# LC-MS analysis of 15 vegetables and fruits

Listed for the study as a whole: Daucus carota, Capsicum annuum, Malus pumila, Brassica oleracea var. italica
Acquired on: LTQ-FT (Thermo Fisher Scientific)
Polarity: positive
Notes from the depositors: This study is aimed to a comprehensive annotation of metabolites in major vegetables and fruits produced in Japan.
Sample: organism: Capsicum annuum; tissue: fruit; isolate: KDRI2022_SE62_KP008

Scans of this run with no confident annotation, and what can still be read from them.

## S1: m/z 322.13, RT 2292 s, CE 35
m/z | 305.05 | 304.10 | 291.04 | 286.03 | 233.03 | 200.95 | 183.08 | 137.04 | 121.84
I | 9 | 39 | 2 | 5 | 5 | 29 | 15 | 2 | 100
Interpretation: Ion formula probably C16H21ClN3O2+. The call may need more than this one scan.

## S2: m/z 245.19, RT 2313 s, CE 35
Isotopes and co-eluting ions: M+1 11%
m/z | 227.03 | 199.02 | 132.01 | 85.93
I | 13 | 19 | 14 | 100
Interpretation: Ion formula probably C12H25N2O3+. The call may need more than this one scan.

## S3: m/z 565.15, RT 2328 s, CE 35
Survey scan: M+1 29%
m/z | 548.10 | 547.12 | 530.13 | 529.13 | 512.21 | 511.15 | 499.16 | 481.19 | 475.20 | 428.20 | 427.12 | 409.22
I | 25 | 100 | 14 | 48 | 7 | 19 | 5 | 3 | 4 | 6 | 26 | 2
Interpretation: Ion formula probably C26H29O14+. The call may need more than this one scan.

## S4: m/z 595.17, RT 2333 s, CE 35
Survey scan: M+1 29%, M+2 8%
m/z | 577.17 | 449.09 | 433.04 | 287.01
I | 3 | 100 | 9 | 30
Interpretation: Ion formula probably C27H31O15+. The call may need more than this one scan. (p = 0.84)

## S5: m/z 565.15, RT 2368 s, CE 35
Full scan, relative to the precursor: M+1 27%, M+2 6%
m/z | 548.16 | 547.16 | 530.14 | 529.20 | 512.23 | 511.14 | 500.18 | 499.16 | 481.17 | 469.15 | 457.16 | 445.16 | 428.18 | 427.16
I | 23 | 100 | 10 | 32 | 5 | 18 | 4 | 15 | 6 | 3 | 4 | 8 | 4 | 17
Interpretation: Ion formula probably C26H29O14+. The call may need more than this one scan.

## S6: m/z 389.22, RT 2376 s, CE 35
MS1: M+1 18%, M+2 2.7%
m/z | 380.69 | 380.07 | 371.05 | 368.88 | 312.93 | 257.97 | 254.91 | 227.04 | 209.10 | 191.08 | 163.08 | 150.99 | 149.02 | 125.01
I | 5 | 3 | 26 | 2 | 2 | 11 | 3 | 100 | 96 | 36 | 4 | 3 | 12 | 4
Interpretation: Ion formula probably C19H33O8+. The call may need more than this one scan.

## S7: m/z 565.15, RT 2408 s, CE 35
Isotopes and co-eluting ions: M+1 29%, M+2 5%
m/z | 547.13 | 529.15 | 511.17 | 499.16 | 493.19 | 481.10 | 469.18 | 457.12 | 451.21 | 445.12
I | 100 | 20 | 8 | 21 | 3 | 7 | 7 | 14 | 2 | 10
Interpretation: Ion formula probably C26H29O14+. The call may need more than this one scan.

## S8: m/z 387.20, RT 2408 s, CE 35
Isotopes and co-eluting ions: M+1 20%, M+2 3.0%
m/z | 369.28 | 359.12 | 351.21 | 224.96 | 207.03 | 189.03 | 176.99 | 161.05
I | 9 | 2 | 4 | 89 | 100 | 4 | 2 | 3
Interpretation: Ion formula probably C19H31O8+. The call may need more than this one scan.
